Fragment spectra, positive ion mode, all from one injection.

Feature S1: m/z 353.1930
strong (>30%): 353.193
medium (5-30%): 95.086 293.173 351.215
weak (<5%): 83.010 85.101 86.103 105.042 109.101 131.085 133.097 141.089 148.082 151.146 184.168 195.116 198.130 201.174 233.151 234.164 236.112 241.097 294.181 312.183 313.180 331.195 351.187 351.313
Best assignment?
Best ion formula, uncertain: C17H30NaO6+. RT = 5.6 min

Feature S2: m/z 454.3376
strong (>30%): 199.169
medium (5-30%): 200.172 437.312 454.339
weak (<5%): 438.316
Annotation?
Neutral losses: NH3 to 437.312. [M+NH4]+ of C22H44O8, probably CCCCCCCCCC(=O)OCCOCCOCCOCCOCCOCCO. RT = 5.6 min.
Ranked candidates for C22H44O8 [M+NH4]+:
CCCCCCCCCC(=O)OCCOCCOCCOCCOCCOCCO 0.77
something else 0.23

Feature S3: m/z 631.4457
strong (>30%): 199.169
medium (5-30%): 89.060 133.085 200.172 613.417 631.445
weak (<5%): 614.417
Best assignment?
Low-mass fragments fit 89.060 C4H9O2+. Candidate ion formulas, none certain: C35H59N4O6+ (score 0.11, explains 70%). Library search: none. RT = 5.7 min

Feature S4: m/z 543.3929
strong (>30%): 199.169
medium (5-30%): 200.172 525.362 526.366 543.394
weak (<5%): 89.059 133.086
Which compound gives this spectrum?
Tentatively 2-Nonylquinolin-4(1h)-One, CCCCCCCCCc1cc(=O)c2ccccc2[nH]1 or a related isomer (C18H25NO, [2M+H]+). Another ion of the same compound would help confirm this. RT = 5.7 min

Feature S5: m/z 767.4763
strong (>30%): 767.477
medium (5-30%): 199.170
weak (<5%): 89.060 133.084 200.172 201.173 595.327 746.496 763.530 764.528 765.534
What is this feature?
Best ion formula, uncertain: C36H72NaO15+. This scan alone may not settle the call. RT = 5.7 min

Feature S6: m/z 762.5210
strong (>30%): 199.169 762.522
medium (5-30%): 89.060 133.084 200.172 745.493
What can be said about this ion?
[M+NH4]+ of C36H72O15, probably CCCCCCCCCC(=O)OCCOCCOCCOCCOCCOCCOCCOCCOCCOCCOCCOCCOCCO. Likely class: Fatty Acyls. RT = 5.7 min.
Ranked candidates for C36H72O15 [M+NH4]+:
CCCCCCCCCC(=O)OCCOCCOCCOCCOCCOCCOCCOCCOCCOCCOCCOCCOCCO 0.73
something else 0.27

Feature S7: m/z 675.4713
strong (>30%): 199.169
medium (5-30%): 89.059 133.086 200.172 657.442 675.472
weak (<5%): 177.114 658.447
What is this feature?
Tentatively CCCCCCCCCC(=O)OCCOCCOCCOCCOCCOCCOCCOCCOCCOCCOCCO (C32H64O13, [M+NH4]+). What was isolated is the M+1 isotope of that ion. RT = 5.7 min

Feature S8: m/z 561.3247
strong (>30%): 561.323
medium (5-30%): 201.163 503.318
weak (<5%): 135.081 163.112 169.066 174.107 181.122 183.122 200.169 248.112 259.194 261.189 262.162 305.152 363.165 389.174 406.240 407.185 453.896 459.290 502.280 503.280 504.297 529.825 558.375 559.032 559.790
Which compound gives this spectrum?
Composition C26H50NaO11+; not identified further. This scan alone may not settle the call. RT = 5.7 min

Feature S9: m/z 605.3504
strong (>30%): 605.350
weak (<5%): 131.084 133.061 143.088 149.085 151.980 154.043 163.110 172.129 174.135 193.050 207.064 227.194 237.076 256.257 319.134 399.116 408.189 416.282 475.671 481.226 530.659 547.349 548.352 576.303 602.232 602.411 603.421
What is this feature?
Best ion formula, uncertain: C28H54NaO12+. This scan alone may not settle the call. RT = 5.7 min

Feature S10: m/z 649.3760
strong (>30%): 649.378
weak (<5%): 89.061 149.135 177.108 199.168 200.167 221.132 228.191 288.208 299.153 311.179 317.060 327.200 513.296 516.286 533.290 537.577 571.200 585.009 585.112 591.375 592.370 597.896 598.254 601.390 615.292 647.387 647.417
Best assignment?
Best ion formula, uncertain: C30H58NaO13+. This scan alone may not settle the call. RT = 5.7 min

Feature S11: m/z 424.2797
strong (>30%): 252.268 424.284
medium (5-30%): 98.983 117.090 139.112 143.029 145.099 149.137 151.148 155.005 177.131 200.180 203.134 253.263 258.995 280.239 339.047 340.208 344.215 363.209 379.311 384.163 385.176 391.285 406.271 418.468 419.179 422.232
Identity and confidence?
A weak lead: LPE O-15:1, C20H42NO6P, [M+H]+. This scan alone may not settle the call. RT = 5.7 min

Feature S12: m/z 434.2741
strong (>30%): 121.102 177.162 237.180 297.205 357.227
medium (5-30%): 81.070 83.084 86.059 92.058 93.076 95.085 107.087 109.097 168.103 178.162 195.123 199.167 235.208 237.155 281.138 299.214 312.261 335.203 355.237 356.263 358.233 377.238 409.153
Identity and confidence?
Composition C21H40NO8+; not identified further. This scan alone may not settle the call. RT = 5.7 min

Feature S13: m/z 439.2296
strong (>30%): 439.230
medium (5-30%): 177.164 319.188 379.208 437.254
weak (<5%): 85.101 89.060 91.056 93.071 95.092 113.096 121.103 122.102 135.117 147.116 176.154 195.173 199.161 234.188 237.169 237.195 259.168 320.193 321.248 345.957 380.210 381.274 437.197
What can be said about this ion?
Neutral losses: C2H4O2 to 379.208. Best ion formula, uncertain: C21H36NaO8+. RT = 5.8 min

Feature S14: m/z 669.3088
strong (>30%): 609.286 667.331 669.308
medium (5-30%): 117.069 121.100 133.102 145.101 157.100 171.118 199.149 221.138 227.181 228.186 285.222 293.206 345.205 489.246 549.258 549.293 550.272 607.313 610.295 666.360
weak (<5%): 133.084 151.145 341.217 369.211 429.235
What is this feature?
Neutral losses: C2H4O2 to 609.286, C6H12O6 to 489.246, C12H20O10 to 345.205. Best ion formula, uncertain: C31H50NaO14+. This scan alone may not settle the call. RT = 5.8 min

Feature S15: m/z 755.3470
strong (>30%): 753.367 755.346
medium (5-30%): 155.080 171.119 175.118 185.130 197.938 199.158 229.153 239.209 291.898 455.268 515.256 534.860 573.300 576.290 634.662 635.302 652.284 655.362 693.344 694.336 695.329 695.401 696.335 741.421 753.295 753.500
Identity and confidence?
Best ion formula, uncertain: C35H56NaO16+. Another ion of the same compound would help confirm this. RT = 5.8 min

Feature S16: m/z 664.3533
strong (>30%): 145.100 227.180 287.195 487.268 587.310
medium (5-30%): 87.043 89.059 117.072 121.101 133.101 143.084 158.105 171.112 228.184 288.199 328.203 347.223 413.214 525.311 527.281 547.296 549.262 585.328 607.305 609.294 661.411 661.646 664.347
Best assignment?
Best ion formula, uncertain: C31H54NO14+. Another ion of the same compound would help confirm this. RT = 5.8 min

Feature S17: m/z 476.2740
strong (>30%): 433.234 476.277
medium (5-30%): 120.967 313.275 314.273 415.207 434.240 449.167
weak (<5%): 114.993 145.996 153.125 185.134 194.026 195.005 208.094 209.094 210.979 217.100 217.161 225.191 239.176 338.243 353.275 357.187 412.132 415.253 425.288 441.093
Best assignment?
A weak lead: LPE 16:0, C21H44NO7P, [M+Na]+. RT = 5.8 min

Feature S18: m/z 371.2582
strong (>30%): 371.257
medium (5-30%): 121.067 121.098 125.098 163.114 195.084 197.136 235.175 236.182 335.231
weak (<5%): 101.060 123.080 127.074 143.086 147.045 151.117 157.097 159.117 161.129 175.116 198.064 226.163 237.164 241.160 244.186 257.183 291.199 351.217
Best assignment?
Best ion formula, uncertain: C24H35O3+. RT = 5.8 min

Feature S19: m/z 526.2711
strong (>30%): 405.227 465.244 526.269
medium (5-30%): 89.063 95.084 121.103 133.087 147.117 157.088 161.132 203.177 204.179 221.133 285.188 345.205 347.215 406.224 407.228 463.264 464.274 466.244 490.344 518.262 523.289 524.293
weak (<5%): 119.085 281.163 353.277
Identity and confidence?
Low-mass fragments fit 161.132 C12H17+, 147.117 C11H15+, 119.085 C9H11+. No formula scored well. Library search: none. RT = 5.9 min

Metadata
Organism: Homo sapiens
MS platform: maXis impact HD
Extract: 90% ethanol-water
Method: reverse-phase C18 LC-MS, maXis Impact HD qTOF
Material: stool (fecal swab)
Study: American Gut Phase 1 - Metabolomics
